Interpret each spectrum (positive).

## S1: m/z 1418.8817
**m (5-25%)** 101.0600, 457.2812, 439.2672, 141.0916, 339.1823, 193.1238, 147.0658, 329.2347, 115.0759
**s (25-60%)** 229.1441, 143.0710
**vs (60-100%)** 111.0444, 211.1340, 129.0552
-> Small ions: 147.0658 C6H11O4+, 143.0710 C7H11O3+, 141.0916 C8H13O2+, 129.0552 C6H9O3+, 115.0759 C6H11O2+, 111.0444 C6H7O2+, 101.0600 C5H9O2+. Formula: undetermined. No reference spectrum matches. Retention time: 6.9 min.

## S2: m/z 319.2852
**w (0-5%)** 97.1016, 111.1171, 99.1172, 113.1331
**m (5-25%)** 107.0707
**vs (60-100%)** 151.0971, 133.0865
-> C18H39O4+; most likely C18H38O4 as [M+H]+. No structure assigned. Likely class: Organooxygen compounds. Estimated probability 0.99. Retention time: 8.0 min.
Peak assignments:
151.0971: C6H15O4+
107.0707: C4H11O3+
97.1016: C7H13+
Ranked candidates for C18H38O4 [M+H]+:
Triethylene Glycol Monododecyl Ether, CCCCCCCCCCCCOCCOCCOCCO 0.30
none of these 0.70

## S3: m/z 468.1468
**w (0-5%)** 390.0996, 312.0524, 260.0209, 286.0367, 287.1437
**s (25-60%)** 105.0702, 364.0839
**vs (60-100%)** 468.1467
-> Best ion formula, uncertain: C29H26NOS2+. Estimated probability 0.60. Retention time: 8.2 min.
Peak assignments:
468.1467: precursor
390.0996: C23H20NOS2+ (loss of C6H6)
364.0839: C21H18NOS2+
105.0702: C8H9+

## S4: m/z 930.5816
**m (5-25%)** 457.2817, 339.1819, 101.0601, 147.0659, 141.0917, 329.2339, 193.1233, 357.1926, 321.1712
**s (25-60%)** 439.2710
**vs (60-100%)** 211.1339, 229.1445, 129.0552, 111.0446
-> C48H84NO16+; most likely C48H80O16 as [M+NH4]+. No structure assigned. Estimated probability 0.75. Retention time: 6.7 min.
Peak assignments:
457.2817: C24H41O8+
439.2710: C24H39O7+
357.1926: C18H29O7+
339.1819: C18H27O6+
329.2339: C18H33O5+
321.1712: C18H25O5+
229.1445: C12H21O4+
211.1339: C12H19O3+
193.1233: C12H17O2+
147.0659: C6H11O4+
141.0917: C8H13O2+
129.0552: C6H9O3+
111.0446: C6H7O2+
101.0601: C5H9O2+

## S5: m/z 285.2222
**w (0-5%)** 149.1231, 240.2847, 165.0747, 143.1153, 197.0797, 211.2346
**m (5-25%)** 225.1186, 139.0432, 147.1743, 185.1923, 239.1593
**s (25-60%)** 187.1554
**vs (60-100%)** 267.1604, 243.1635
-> Composition C20H29O+; not identified further. A better scan would help confirm this. Much of the strong signal is not assigned to this ion. Retention time: 8.2 min.

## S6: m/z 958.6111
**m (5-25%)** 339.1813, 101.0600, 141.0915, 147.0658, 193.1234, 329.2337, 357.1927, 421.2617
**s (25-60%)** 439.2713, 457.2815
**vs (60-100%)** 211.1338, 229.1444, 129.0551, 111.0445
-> Small ions: 147.0658 C6H11O4+, 141.0915 C8H13O2+, 129.0551 C6H9O3+, 111.0445 C6H7O2+, 101.0600 C5H9O2+. Formula: undetermined. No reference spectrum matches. Retention time: 6.8 min.

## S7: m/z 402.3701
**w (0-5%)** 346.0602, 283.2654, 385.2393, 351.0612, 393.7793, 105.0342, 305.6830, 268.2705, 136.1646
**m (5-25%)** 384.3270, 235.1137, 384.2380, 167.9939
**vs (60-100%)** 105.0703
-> Small ions: 105.0703 C8H9+. Ranked ion formulas (unconfirmed): C22H48N3O3+, score 0.25. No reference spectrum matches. Retention time: 7.9 min.

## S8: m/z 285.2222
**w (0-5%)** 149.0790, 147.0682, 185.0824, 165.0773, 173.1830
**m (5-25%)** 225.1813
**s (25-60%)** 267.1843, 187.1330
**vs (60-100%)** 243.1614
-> Composition C20H29O+; not identified further. A better scan would help confirm this. Much of the strong signal is not assigned to this ion. Retention time: 8.1 min.

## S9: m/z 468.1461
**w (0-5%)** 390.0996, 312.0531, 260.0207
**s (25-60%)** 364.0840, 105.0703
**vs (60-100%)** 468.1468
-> Best ion formula, uncertain: C29H26NOS2+. Estimated probability 0.60. Retention time: 8.0 min.
Peak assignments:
468.1468: precursor
390.0996: C23H20NOS2+ (loss of C6H6)
364.0840: C21H18NOS2+
105.0703: C8H9+

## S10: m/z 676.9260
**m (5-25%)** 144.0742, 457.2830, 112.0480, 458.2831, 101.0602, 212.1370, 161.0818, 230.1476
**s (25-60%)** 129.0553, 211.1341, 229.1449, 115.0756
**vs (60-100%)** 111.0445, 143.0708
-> Small ions: 143.0708 C7H11O3+, 129.0553 C6H9O3+, 115.0756 C6H11O2+, 111.0445 C6H7O2+, 101.0602 C5H9O2+. Formula: undetermined. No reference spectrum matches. Retention time: 7.0 min.

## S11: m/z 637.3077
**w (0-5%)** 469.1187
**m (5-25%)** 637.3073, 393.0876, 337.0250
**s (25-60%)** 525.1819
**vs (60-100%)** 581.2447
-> Mass differences fit C4H8 to 581.2447. Ranked ion formulas (unconfirmed): C29H49O15+, score 0.80. Top candidate: [M+H]+ of C29H48O15. Under C29H49O15+: peaks explained: 581.2447 C25H41O15+, 525.1819 C21H33O15+, 393.0876 C11H21O15+, 337.0250 C7H13O15+. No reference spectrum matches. Retention time: 8.1 min.

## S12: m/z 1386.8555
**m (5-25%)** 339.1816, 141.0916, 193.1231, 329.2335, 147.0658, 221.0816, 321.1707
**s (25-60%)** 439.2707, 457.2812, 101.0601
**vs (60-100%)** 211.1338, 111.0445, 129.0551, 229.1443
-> Small ions: 147.0658 C6H11O4+, 141.0916 C8H13O2+, 129.0551 C6H9O3+, 111.0445 C6H7O2+, 101.0601 C5H9O2+. Formula: undetermined. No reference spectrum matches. Retention time: 7.6 min.

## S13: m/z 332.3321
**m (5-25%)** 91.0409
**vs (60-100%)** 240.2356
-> Composition C23H42N+; not identified further. A better scan would help confirm this. Much of the strong signal is not assigned to this ion. Retention time: 7.8 min.

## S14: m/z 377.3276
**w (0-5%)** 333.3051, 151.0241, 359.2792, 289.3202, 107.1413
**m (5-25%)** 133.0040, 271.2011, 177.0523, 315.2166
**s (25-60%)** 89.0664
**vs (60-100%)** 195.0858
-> Composition C21H45O5+; not identified further. A better scan would help confirm this. Much of the strong signal is not assigned to this ion. Retention time: 8.7 min.

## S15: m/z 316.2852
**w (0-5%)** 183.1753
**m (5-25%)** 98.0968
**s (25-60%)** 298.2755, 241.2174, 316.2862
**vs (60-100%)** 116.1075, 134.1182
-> [M+H]+ of C18H37NO3; probably N,N-bis(2-hydroxypropyl)dodecanamide, CCCCCCCCCCCC(=O)N(CC(C)O)CC(C)O or a near isomer. Likely class: Fatty Acyls. Estimated probability 0.76. Retention time: 6.8 min.
Peak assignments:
316.2862: precursor
298.2755: C18H36NO2+ (loss of H2O)
241.2174: C15H29O2+ (loss of C3H9NO)
134.1182: C6H16NO2+
116.1075: C6H14NO+
98.0968: C6H12N+
Ranked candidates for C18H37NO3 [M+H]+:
N,N-bis(2-hydroxypropyl)dodecanamide, CCCCCCCCCCCC(=O)N(CC(C)O)CC(C)O 0.76
none of these 0.24

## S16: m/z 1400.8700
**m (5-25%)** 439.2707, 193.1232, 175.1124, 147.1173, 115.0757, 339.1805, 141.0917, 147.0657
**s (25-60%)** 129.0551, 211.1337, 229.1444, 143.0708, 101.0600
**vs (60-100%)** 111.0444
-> Small ions: 147.1173 C11H15+, 147.0657 C6H11O4+, 143.0708 C7H11O3+, 141.0917 C8H13O2+, 129.0551 C6H9O3+, 115.0757 C6H11O2+, 111.0444 C6H7O2+, 101.0600 C5H9O2+. Formula: undetermined. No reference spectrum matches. Retention time: 8.1 min.

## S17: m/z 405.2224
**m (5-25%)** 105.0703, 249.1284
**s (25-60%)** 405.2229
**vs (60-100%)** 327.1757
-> Best ion formula, uncertain: C30H29O+. Estimated probability 0.67. Retention time: 8.0 min.
Peak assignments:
405.2229: precursor
327.1757: C24H23O+ (loss of C6H6)
249.1284: C18H17O+
105.0703: C8H9+

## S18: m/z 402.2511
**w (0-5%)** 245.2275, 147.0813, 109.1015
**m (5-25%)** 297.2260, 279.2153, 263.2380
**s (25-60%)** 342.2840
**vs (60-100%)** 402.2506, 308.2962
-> Ranked ion formulas (unconfirmed): C21H40NO2S2+, score 0.76. Top candidate: [M+H]+ of C21H39NO2S2. Under C21H40NO2S2+: main product ions: 342.2840 C20H40NOS+, 308.2962 C20H38NO+, 297.2260 C18H33OS+, 279.2153 C18H31S+, 263.2380 C18H31O+, 245.2275 C18H29+. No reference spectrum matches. Retention time: 8.5 min.

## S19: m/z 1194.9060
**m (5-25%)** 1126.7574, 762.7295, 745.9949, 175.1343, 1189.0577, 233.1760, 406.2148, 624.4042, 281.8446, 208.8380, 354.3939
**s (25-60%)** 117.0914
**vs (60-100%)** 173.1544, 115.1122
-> Small ions: 173.1544 C10H21O2+, 117.0914 C6H13O2+, 115.1122 C7H15O+. Formula: undetermined. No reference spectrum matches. Retention time: 8.6 min.

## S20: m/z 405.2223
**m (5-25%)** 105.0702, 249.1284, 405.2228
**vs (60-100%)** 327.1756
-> Best ion formula, uncertain: C30H29O+. Estimated probability 0.67. Retention time: 8.1 min.
Peak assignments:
405.2228: precursor
327.1756: C24H23O+ (loss of C6H6)
249.1284: C18H17O+
105.0702: C8H9+

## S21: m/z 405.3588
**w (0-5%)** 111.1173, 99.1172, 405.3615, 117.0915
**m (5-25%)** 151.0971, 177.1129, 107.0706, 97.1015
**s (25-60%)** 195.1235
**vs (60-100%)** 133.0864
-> C23H49O5+; most likely C23H48O5 as [M+H]+. No structure assigned. Likely class: Organooxygen compounds. Estimated probability 0.99. Retention time: 7.2 min.
Peak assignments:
405.3615: precursor
195.1235: C8H19O5+
151.0971: C6H15O4+
111.1173: C8H15+
107.0706: C4H11O3+
97.1015: C7H13+
Ranked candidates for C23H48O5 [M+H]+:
2-[2-[2-(2-pentadecoxyethoxy)ethoxy]ethoxy]ethanol, CCCCCCCCCCCCCCCOCCOCCOCCOCCO 0.30
none of these 0.70

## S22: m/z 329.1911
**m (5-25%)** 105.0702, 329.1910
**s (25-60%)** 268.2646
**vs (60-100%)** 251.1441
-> Best ion formula, uncertain: C24H25O+. A better scan would help confirm this. Estimated probability 0.71. Retention time: 8.6 min.
Peak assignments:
329.1910: precursor
251.1441: C18H19O+ (loss of C6H6)
105.0702: C8H9+

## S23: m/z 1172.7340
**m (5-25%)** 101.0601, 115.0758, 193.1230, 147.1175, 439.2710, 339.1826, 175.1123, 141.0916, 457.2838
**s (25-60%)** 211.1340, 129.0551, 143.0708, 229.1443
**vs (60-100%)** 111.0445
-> Small ions: 147.1175 C11H15+, 143.0708 C7H11O3+, 141.0916 C8H13O2+, 129.0551 C6H9O3+, 115.0758 C6H11O2+, 111.0445 C6H7O2+, 101.0601 C5H9O2+. Formula: undetermined. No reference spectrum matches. Retention time: 7.7 min.

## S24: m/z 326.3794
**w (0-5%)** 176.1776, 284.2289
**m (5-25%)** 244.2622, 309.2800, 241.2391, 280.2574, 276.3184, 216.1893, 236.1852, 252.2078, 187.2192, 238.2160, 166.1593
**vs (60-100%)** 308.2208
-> Best ion formula, uncertain: C22H48N+. A better scan would help confirm this. Much of the strong signal is not assigned to this ion. Retention time: 8.7 min.

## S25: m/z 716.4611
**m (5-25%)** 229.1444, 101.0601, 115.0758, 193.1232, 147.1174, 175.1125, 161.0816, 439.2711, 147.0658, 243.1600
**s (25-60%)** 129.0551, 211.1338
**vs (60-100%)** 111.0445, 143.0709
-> Best ion formula, uncertain: C37H66NO12+. Estimated probability 0.55. Retention time: 6.8 min.
Peak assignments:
439.2711: C24H39O7+
243.1600: C13H23O4+
229.1444: C12H21O4+
211.1338: C12H19O3+
193.1232: C12H17O2+
175.1125: C12H15O+
161.0816: C7H13O4+
147.1174: C11H15+
147.0658: C6H11O4+
143.0709: C7H11O3+
129.0551: C6H9O3+
115.0758: C6H11O2+
111.0445: C6H7O2+
101.0601: C5H9O2+

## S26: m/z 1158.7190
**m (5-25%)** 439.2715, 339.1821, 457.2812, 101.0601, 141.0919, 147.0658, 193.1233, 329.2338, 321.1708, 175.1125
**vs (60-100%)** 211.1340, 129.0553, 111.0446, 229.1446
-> Best ion formula, uncertain: C60H104NO20+. Estimated probability 0.59. Retention time: 7.2 min.
Peak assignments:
457.2812: C24H41O8+
439.2715: C24H39O7+
339.1821: C18H27O6+
329.2338: C18H33O5+
321.1708: C18H25O5+
229.1446: C12H21O4+
211.1340: C12H19O3+
193.1233: C12H17O2+
175.1125: C12H15O+
147.0658: C6H11O4+
141.0919: C8H13O2+
129.0553: C6H9O3+
111.0446: C6H7O2+
101.0601: C5H9O2+

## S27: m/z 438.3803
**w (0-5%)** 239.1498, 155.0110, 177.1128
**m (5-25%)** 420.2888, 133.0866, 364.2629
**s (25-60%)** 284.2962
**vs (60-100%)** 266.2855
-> Best ion formula, uncertain: C23H52NO6+. A better scan would help confirm this. Much of the strong signal is not assigned to this ion. Retention time: 8.5 min.

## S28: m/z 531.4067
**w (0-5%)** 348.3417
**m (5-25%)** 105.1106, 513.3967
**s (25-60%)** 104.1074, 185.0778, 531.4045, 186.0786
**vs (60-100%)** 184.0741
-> Mass differences fit H2O to 513.3967. Small ions: 104.1074 C5H14NO+. Often a marker: 104.1074 (choline); isomers are possible. Formula: undetermined. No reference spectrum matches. Retention time: 7.9 min.

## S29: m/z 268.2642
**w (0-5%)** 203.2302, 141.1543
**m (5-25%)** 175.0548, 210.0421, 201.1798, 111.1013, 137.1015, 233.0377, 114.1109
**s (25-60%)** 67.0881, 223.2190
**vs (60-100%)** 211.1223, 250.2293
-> Best ion formula, uncertain: C17H34NO+. A better scan would help confirm this. Much of the strong signal is not assigned to this ion. Retention time: 7.4 min.

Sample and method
Organism or sample type: Homo sapiens
Instrument: LTQ Orbitrap Velos
Sample metadata: strain: HEK293T-ACE2; time: 24 h; material: cells; treatment: SARS-CoV-2 infection (USA-WA1/2020)
Project: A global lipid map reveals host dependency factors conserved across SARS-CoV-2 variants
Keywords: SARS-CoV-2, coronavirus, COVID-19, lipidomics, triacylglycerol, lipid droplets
